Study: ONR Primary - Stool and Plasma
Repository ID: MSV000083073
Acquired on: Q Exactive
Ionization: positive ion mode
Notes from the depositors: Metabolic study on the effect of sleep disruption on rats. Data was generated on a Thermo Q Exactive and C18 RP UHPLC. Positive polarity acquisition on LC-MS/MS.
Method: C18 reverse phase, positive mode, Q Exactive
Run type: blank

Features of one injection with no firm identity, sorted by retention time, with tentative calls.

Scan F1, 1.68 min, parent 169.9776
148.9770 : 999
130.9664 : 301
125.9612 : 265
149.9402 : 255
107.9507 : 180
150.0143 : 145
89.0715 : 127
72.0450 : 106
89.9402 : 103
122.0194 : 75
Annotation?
Likely inorganic or metal-containing ion.

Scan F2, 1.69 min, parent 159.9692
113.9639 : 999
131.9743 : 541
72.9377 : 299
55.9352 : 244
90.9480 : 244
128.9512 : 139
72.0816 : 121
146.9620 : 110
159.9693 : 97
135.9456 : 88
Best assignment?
Likely inorganic or metal-containing ion.

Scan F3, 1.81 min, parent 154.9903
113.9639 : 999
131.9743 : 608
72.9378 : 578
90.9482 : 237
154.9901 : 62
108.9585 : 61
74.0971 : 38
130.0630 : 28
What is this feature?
Likely inorganic or metal-containing ion.

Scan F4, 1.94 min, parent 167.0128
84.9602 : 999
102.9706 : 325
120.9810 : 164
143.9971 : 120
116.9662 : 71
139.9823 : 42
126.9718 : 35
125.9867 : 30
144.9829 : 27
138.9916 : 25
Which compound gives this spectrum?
Likely inorganic or metal-containing ion.

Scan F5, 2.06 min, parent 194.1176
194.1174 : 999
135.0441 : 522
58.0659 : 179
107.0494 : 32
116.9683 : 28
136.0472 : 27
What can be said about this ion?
Neutral losses: C3H9N to 135.0441. [M]+ of C11H16NO2; best candidate, uncertain: (4-carboxyphenyl)methyl-trimethylazanium, C[N+](C)(C)Cc1ccc(C(=O)O)cc1.
Possible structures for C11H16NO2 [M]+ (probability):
- (4-carboxyphenyl)methyl-trimethylazanium, C[N+](C)(C)Cc1ccc(C(=O)O)cc1 0.58
- (3-carboxyphenyl)methyl-trimethylazanium, C[N+](C)(C)Cc1cccc(C(=O)O)c1 0.06
- not listed 0.36

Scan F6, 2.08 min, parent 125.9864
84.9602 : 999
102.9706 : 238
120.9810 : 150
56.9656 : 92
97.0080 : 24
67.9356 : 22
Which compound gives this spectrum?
Probably not a sample metabolite as such: calcium adduct ion, CaC3H4NO2+.

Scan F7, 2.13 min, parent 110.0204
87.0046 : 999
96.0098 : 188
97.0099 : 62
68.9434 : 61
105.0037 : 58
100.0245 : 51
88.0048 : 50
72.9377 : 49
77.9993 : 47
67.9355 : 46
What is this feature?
Probably not a sample metabolite as such: magnesium adduct ion, MgC2H4N3O+.

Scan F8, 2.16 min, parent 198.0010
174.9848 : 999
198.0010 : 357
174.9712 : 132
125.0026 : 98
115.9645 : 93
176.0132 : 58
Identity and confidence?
Likely inorganic or metal-containing ion.

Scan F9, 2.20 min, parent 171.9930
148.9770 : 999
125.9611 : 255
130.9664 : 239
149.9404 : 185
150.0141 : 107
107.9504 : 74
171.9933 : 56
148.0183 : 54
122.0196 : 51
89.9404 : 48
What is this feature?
Likely inorganic or metal-containing ion.

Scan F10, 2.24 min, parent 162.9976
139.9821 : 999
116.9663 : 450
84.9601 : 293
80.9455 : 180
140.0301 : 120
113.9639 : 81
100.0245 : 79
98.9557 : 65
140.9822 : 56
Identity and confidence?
Likely inorganic or metal-containing ion.

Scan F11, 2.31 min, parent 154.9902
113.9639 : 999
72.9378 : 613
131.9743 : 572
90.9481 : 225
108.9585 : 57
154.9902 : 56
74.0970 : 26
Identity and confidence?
Likely inorganic or metal-containing ion.

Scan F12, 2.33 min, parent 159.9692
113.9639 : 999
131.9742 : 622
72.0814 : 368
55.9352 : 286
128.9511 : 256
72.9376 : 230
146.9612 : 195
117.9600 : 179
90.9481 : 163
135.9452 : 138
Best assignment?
Likely inorganic or metal-containing ion.

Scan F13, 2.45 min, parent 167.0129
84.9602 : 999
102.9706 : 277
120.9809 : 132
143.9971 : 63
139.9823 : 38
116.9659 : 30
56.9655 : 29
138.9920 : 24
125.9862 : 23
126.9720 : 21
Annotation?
Likely inorganic or metal-containing ion.

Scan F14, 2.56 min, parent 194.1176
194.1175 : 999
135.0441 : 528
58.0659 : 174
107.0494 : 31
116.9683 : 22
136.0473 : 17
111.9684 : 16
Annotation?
Neutral losses: C3H9N to 135.0441. [M]+ of C11H16NO2; best candidate, uncertain: (4-carboxyphenyl)methyl-trimethylazanium, C[N+](C)(C)Cc1ccc(C(=O)O)cc1.
Possible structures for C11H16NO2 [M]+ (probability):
- (4-carboxyphenyl)methyl-trimethylazanium, C[N+](C)(C)Cc1ccc(C(=O)O)cc1 0.58
- (3-carboxyphenyl)methyl-trimethylazanium, C[N+](C)(C)Cc1cccc(C(=O)O)c1 0.06
- not listed 0.36

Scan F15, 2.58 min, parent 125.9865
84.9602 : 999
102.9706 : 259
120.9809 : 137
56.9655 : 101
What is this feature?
Probably not a sample metabolite as such: calcium adduct ion, CaC3H4NO2+.

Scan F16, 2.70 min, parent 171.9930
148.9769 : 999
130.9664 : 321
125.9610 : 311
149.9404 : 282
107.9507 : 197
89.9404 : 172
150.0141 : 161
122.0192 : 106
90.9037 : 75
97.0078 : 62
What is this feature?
Likely inorganic or metal-containing ion.

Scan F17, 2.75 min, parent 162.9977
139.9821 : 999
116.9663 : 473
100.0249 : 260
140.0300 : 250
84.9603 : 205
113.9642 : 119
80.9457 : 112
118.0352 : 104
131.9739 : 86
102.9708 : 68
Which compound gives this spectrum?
Likely inorganic or metal-containing ion.

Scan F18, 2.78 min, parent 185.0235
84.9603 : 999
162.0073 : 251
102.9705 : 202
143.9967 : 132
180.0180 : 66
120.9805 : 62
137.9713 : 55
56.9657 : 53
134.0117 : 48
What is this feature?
Probably not a sample metabolite as such: calcium adduct ion, CaC5H9N2O3+.

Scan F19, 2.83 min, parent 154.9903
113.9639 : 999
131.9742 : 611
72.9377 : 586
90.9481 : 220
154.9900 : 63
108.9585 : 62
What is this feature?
Likely inorganic or metal-containing ion.

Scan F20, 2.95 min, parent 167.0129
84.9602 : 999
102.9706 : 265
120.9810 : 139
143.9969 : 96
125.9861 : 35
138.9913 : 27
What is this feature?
Likely inorganic or metal-containing ion.

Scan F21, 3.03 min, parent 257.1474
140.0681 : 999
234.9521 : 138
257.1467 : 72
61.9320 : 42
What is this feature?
Ion formula C10H22N2NaO4+; adduct and structure open. This scan alone may not settle the call.

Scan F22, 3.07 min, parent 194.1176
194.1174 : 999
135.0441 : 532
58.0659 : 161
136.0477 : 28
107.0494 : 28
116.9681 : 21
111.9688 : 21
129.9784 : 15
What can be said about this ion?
Neutral losses: C3H9N to 135.0441. [M]+ of C11H16NO2; best candidate, uncertain: (4-carboxyphenyl)methyl-trimethylazanium, C[N+](C)(C)Cc1ccc(C(=O)O)cc1.
Possible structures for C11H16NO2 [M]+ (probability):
- (4-carboxyphenyl)methyl-trimethylazanium, C[N+](C)(C)Cc1ccc(C(=O)O)cc1 0.58
- (3-carboxyphenyl)methyl-trimethylazanium, C[N+](C)(C)Cc1cccc(C(=O)O)c1 0.06
- not listed 0.36

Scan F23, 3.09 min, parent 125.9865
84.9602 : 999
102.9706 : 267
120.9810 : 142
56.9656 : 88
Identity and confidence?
Probably not a sample metabolite as such: calcium adduct ion, CaC3H4NO2+.

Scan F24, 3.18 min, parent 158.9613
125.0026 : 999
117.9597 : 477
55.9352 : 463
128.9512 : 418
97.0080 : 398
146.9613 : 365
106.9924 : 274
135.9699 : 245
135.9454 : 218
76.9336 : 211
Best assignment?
Likely inorganic or metal-containing ion.

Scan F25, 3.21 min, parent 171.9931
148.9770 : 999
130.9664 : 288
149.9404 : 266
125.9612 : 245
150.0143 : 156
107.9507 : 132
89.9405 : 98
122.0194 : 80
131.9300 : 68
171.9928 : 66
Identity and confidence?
Likely inorganic or metal-containing ion.

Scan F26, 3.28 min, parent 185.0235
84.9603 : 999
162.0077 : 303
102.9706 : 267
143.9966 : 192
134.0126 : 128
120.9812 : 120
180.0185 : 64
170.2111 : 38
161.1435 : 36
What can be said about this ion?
Probably not a sample metabolite as such: calcium adduct ion, CaC5H9N2O3+.

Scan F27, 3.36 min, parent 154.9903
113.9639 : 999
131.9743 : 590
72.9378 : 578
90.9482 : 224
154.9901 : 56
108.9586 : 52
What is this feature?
Likely inorganic or metal-containing ion.

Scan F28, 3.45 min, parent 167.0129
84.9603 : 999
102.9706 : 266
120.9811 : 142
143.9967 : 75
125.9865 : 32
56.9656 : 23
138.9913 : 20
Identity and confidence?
Likely inorganic or metal-containing ion.

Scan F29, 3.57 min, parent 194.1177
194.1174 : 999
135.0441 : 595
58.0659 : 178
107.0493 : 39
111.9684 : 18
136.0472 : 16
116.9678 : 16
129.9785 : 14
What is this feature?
Neutral losses: C3H9N to 135.0441. [M]+ of C11H16NO2; best candidate, uncertain: (4-carboxyphenyl)methyl-trimethylazanium, C[N+](C)(C)Cc1ccc(C(=O)O)cc1.
Possible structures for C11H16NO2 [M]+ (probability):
- (4-carboxyphenyl)methyl-trimethylazanium, C[N+](C)(C)Cc1ccc(C(=O)O)cc1 0.58
- (3-carboxyphenyl)methyl-trimethylazanium, C[N+](C)(C)Cc1cccc(C(=O)O)c1 0.06
- not listed 0.36

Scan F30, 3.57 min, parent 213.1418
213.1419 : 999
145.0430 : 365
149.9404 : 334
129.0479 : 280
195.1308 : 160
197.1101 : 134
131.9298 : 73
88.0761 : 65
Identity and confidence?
Neutral losses: H2O to 195.1308.

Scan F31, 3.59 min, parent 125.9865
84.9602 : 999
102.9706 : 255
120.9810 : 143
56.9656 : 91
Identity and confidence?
Probably not a sample metabolite as such: calcium adduct ion, CaC3H4NO2+.

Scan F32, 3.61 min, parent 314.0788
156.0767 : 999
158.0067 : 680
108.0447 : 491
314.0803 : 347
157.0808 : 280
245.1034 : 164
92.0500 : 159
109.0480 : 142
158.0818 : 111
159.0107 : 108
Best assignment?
Unassigned.

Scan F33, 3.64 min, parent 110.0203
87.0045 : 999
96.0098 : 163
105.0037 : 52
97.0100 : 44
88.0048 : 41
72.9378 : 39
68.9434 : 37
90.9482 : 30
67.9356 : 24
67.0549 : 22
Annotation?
Probably not a sample metabolite as such: magnesium adduct ion, MgC2H4N3O+.

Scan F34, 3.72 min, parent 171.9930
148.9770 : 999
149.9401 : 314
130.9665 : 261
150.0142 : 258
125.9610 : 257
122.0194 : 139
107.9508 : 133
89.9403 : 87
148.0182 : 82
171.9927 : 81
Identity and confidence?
Likely inorganic or metal-containing ion.
